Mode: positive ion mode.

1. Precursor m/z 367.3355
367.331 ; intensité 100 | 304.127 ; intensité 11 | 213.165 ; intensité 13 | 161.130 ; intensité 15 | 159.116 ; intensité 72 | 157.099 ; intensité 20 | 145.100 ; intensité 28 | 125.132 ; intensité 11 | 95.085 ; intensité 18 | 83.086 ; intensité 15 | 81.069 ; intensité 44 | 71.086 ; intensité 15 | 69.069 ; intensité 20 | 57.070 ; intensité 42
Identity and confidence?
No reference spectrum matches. Candidate ion formulas, none certain: C27H43+ 0.70. If C27H43+: assigned ions: 159.116 C12H15+, 125.132 C9H17+, 95.085 C7H11+, 83.086 C6H11+, 81.069 C6H9+, 71.086 C5H11+, 69.069 C5H9+, 57.070 C4H9+.

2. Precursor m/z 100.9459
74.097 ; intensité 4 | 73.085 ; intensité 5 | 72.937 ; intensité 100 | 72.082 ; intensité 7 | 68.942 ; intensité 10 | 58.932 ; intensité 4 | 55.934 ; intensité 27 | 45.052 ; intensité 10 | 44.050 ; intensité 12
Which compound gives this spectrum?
Reads as inorganic or metal-containing ion.

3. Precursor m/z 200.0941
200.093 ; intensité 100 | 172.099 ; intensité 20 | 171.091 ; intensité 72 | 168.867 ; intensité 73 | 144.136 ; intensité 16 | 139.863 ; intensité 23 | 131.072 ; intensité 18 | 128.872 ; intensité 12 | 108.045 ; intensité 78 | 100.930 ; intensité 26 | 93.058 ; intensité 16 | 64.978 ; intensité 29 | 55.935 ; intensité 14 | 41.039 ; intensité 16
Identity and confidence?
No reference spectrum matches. No formula scored well. Precursor loses CO to 172.099. Small ions: 171.091 C11H11N2+, 41.039 C3H5+.

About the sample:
Species: Homo sapiens
Acquired on: 6545 Q-TOF LC/MS
Study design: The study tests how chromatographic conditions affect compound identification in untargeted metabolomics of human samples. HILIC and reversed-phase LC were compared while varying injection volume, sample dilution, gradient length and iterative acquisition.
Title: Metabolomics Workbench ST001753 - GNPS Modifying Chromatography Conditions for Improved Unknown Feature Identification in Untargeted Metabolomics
